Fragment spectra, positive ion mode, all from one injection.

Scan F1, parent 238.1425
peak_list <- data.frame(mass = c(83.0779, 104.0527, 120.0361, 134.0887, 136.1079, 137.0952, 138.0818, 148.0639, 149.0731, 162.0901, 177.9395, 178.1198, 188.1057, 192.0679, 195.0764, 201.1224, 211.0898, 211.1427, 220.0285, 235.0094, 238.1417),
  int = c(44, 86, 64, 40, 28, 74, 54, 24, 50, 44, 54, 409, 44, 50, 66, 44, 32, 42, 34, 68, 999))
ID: Ion formula C13H20NO3+; adduct and structure open. A better scan would help confirm this. tR 206 s.

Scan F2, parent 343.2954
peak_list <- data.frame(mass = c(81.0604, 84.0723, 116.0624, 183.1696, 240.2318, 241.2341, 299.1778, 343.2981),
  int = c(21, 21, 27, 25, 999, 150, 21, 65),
  ann = c(NA, NA, NA, NA, "C15H30NO+", NA, NA, "C19H39N2O3+ (precursor)"))
ID: Ion formula C19H39N2O3+; adduct and structure open. Likely class: Carboxylic acids and derivatives. A better scan would help confirm this. Estimated probability 0.96. tR 210 s.

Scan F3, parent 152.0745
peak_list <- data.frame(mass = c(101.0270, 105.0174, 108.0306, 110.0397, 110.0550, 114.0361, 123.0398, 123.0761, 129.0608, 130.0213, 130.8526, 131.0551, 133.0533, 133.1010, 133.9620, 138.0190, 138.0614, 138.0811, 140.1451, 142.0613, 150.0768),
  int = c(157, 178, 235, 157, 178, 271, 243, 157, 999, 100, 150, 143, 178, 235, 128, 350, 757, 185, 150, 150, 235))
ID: Not annotated. tR 212 s.

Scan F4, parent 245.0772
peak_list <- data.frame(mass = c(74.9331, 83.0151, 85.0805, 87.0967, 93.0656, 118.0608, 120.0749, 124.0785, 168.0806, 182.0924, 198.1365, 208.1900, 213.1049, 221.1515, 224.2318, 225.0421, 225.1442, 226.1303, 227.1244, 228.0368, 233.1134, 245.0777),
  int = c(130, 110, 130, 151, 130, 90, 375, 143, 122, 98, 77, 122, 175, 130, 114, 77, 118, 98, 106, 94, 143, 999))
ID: Ion formula C12H14NaO4+; adduct and structure open. Another ion of the same compound would help confirm this. tR 212 s.

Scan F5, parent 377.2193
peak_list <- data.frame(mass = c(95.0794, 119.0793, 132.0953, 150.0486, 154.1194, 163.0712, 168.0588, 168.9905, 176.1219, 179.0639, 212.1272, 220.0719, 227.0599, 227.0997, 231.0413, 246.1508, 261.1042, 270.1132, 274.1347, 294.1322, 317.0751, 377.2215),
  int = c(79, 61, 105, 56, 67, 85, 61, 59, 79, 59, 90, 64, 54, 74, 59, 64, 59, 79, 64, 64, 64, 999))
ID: Ion formula probably C22H30N2NaO2+. Another ion of the same compound would help confirm this. tR 215 s.

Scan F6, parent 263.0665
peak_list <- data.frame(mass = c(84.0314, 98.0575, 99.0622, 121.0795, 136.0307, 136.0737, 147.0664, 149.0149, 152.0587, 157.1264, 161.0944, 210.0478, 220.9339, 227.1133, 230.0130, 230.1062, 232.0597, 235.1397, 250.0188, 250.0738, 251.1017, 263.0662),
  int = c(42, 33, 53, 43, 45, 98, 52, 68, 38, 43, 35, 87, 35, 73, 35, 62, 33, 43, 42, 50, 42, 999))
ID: Ion formula probably C15H12NaO3+. Another ion of the same compound would help confirm this. tR 216 s.

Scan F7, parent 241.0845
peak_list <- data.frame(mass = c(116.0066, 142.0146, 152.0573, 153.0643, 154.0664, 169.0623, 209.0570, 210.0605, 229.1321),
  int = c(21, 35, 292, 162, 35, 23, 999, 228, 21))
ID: Ion formula C15H13O3+; adduct and structure open. A better scan would help confirm this. Much of the strong signal is not assigned to this ion. tR 217 s.

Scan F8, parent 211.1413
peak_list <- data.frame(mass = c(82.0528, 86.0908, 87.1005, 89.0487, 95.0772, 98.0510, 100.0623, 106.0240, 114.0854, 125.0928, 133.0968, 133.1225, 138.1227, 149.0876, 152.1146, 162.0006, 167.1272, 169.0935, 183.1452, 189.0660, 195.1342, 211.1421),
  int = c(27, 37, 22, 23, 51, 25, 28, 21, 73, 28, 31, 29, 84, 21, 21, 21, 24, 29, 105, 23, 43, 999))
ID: Losses from the precursor: CO to 183.1452, C3H6 to 169.0935. Small ions: 133.1225 C7H17O2+. tR 220 s.

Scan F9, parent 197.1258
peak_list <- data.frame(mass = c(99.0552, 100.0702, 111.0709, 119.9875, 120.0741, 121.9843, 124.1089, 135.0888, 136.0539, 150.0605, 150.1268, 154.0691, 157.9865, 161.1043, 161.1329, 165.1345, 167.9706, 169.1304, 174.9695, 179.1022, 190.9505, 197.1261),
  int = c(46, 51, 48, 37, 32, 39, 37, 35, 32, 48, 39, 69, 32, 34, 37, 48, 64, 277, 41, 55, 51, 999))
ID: Losses from the precursor: CO to 169.1304, 2 H2O to 161.1043. Small ions: 150.1268 C10H16N+. tR 221 s.

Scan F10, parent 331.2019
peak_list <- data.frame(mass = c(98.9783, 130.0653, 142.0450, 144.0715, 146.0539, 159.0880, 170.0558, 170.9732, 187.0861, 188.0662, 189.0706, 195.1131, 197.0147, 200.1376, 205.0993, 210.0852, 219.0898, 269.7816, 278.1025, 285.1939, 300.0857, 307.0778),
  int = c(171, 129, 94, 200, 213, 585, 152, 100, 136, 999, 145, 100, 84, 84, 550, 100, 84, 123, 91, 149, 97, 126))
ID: Ion formula C19H27N2O3+; adduct and structure open. Much of the strong signal is not assigned to this ion. tR 223 s.

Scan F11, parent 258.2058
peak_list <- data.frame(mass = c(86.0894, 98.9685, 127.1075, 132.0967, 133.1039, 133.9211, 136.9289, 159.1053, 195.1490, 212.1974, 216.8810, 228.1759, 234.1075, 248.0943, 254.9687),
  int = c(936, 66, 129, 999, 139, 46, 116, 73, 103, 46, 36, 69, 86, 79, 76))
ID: Ion formula probably C14H28NO3+. Much of the strong signal is not assigned to this ion. tR 225 s.

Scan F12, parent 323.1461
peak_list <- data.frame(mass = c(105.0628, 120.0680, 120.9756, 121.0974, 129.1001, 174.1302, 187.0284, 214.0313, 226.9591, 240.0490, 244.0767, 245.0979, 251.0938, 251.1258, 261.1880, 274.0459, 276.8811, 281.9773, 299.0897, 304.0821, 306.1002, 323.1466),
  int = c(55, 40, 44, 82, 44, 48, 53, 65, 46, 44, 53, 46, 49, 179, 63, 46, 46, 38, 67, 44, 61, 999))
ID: Losses from the precursor: C6H6 to 245.0979, C8H13NO5 to 120.0680. tR 227 s.

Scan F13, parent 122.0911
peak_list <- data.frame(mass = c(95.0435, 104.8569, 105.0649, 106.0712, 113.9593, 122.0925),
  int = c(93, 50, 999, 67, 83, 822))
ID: Losses from the precursor: NH3 to 105.0649. Small ions: 105.0649 C3H9N2O2+. tR 227 s.

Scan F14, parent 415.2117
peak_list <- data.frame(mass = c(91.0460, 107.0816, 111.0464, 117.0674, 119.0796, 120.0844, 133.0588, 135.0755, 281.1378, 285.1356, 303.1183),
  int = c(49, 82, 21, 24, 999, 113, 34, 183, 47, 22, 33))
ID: Ion formula probably C24H31O6+. A better scan would help confirm this. Much of the strong signal is not assigned to this ion. tR 236 s.

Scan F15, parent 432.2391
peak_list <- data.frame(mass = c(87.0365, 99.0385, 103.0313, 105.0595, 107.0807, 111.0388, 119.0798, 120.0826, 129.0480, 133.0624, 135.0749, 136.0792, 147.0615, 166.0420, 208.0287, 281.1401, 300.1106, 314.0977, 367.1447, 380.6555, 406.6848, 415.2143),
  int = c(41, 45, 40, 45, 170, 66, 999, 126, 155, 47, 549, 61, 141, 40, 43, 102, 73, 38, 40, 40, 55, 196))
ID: Ion formula probably C24H34NO6+. tR 237 s.

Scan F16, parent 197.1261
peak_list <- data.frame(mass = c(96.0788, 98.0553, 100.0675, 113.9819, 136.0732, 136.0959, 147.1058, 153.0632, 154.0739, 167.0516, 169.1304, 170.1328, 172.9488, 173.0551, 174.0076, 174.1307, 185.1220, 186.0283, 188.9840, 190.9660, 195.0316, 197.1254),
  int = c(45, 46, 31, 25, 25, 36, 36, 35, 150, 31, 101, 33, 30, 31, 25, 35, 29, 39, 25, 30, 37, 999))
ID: Losses from the precursor: CO to 169.1304. Small ions: 136.0959 C5H14NO3+. tR 254 s.

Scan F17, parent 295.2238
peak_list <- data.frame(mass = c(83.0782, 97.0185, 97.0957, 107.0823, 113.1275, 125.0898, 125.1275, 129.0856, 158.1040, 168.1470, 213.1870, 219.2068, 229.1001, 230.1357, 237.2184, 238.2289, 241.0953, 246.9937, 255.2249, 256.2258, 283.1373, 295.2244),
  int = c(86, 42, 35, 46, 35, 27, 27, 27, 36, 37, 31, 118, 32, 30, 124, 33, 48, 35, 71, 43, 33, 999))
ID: Ion formula probably C16H32NaO3+. tR 276 s.

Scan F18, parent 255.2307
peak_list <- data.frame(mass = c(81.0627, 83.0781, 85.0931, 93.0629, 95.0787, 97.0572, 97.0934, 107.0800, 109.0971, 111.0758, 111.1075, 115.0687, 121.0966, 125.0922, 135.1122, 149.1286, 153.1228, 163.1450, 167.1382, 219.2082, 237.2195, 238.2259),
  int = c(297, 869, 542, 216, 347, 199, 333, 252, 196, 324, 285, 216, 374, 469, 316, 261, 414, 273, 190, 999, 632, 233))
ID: Ion formula probably C16H31O2+. Much of the strong signal is not assigned to this ion. tR 277 s.

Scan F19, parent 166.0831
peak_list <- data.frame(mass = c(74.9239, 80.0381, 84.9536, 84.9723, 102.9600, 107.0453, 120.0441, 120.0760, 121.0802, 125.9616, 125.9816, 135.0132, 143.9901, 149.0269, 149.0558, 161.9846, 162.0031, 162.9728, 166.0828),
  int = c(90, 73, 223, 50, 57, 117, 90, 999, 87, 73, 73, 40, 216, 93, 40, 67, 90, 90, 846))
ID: Candidate ion formulas, none certain: C4H12N3O4+ 0.14. tR 278 s.

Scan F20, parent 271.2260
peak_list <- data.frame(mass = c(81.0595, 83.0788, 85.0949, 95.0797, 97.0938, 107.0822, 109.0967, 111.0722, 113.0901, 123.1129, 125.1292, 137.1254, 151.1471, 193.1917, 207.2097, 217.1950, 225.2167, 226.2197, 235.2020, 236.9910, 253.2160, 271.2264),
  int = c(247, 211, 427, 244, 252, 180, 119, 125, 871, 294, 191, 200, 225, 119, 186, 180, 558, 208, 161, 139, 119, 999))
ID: Losses from the precursor: H2O to 253.2160, 3 H2O to 217.1950, CH2O2 + H2O to 207.2097. tR 288 s.

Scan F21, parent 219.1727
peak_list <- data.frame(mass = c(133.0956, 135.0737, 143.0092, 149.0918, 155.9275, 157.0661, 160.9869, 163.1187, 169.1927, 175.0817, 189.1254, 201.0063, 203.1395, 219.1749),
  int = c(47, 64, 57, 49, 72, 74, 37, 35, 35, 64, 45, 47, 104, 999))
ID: Ion formula probably C15H23O+. A better scan would help confirm this. tR 292 s.

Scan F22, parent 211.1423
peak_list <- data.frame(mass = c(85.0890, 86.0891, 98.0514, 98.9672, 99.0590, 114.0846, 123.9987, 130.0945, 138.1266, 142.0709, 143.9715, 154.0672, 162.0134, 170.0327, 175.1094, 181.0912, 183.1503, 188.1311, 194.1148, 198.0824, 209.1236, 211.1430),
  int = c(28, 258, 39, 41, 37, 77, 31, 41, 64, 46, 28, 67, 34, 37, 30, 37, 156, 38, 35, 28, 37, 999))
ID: Ion formula C11H19N2O2+; adduct and structure open. A better scan would help confirm this. tR 299 s.

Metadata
Species named by the depositors: Homo sapiens
Instrument: maXis
Medium: tryptic soy broth
Strain: Rhodococcus erythropolis SK121
Extract: SPE, 100% methanol elution
Method: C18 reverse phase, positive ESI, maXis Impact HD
Setting: aerobic
Material: culture supernatant
Project: HMP cultures full set
